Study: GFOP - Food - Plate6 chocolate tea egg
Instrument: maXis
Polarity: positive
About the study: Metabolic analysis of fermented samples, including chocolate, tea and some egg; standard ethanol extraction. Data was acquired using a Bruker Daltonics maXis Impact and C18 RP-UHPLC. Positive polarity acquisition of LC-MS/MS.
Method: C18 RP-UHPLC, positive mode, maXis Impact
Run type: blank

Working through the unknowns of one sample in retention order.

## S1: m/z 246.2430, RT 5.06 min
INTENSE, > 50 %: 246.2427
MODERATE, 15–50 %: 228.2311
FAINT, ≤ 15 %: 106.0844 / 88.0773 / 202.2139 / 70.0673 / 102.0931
Ion formula C14H32NO2+; adduct and structure open. A better scan would help confirm this.

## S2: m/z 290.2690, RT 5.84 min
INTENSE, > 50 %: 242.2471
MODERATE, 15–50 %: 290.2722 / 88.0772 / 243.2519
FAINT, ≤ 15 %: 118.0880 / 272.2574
Best ion formula, uncertain: C16H36NO3+.
Candidates for C16H36NO3 [M]+, with the chance of each: dodecyl-hydroxy-bis(2-hydroxyethyl)azanium, CCCCCCCCCCCC[N+](O)(CCO)CCO: 43%; something else: 57%
Peaks: m/z 290.2722 C16H36NO3+ (precursor); m/z 272.2574 C16H34NO2+ (H2O lost); m/z 242.2471 C15H32NO+ (CH4O2 lost)

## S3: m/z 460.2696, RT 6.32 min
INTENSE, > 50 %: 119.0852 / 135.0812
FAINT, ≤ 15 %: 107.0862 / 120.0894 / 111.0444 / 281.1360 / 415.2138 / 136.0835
Fragments with one fitting formula: 135.0812 C9H11O+, 119.0852 C9H11+, 111.0444 C6H7O2+, 107.0862 C8H11+. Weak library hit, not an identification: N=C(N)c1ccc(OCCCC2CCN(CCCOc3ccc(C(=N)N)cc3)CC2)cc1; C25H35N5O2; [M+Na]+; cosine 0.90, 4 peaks.

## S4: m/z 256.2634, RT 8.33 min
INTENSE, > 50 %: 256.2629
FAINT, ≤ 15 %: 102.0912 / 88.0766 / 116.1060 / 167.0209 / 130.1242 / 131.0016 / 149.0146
Likely formula C16H33NO ([M+H]+, ion C16H34NO+).

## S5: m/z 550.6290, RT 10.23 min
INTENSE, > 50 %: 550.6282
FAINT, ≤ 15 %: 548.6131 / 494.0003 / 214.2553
Ion formula C38H80N+; adduct and structure open.

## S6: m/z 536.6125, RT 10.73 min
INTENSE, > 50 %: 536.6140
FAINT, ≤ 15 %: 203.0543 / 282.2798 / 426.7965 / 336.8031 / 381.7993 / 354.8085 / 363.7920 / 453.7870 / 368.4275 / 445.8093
Best ion formula, uncertain: C37H78N+.

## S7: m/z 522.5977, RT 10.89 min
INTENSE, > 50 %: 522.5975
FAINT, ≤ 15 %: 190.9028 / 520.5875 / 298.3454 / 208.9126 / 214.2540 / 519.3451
Reads as inorganic or metal-containing ion.

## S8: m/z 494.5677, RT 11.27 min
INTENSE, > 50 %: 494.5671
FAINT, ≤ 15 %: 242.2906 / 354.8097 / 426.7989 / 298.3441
Best ion formula, uncertain: C34H72N+.

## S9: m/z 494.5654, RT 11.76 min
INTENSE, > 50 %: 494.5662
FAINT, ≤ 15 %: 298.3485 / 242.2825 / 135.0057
Ion formula C34H72N+; adduct and structure open.

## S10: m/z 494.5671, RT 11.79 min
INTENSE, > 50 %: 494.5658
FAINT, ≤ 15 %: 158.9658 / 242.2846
Ion formula C34H72N+; adduct and structure open. A better scan would help confirm this.

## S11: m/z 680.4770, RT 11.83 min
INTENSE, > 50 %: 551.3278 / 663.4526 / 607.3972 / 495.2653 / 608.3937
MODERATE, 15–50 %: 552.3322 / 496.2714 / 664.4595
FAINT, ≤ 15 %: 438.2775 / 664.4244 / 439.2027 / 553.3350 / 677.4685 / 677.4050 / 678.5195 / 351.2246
[M+NH4]+ of C42H63O4P, probably Tris(2,4-di-tert-butylphenyl)phosphate, CC(C)(C)c1ccc(OP(=O)(Oc2ccc(C(C)(C)C)cc2C(C)(C)C)Oc2ccc(C(C)(C)C)cc2C(C)(C)C)c(C(C)(C)C)c1. Likely class: Organic phosphoric acids and derivatives.
Candidates for C42H63O4P [M+NH4]+, with the chance of each: Tris(2,4-di-tert-butylphenyl)phosphate, CC(C)(C)c1ccc(OP(=O)(Oc2ccc(C(C)(C)C)cc2C(C)(C)C)Oc2ccc(C(C)(C)C)cc2C(C)(C)C)c(C(C)(C)C)c1: 80%; something else: 20%
Peaks: m/z 664.4595 C42H65O4P+•; m/z 663.4526 C42H64O4P+ (NH3 lost); m/z 551.3278 C34H48O4P+ (C8H19N lost); m/z 495.2653 C30H40O4P+ (C12H27N lost); m/z 439.2027 C26H32O4P+; m/z 438.2775 C24H41NO4P+

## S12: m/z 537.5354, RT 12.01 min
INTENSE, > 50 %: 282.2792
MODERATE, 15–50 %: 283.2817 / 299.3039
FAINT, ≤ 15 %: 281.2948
Tentatively N-[2-(hexadecanoylamino)ethyl]hexadecanamide, CCCCCCCCCCCCCCCC(=O)NCCNC(=O)CCCCCCCCCCCCCCC or a related isomer (C34H68N2O2, [M+H]+). Likely class: Fatty Acyls. A better scan would help confirm this.
Candidates for C34H68N2O2 [M+H]+, with the chance of each: N-[2-(hexadecanoylamino)ethyl]hexadecanamide, CCCCCCCCCCCCCCCC(=O)NCCNC(=O)CCCCCCCCCCCCCCC: 67%; something else: 33%
Peaks: m/z 282.2792 C18H36NO+; m/z 281.2948 C18H37N2+

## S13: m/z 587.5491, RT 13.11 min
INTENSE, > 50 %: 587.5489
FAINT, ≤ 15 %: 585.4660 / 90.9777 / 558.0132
Ion formula C36H72N2NaO2+; adduct and structure open. Another ion of the same compound would help confirm this.

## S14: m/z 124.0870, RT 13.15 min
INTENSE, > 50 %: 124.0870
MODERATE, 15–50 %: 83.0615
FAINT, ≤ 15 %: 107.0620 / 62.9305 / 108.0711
Ion formula C6H10N3+; adduct and structure open.

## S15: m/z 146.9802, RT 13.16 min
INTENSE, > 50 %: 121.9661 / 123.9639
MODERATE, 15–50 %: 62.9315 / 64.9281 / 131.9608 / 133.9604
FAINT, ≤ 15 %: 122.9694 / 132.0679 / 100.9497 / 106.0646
Reads as inorganic or metal-containing ion.

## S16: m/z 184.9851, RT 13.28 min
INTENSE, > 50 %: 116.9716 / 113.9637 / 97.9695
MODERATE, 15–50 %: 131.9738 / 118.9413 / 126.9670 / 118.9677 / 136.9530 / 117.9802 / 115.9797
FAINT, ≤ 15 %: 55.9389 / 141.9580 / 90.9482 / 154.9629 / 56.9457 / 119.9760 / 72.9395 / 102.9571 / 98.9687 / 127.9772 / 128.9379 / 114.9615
Reads as inorganic or metal-containing ion.
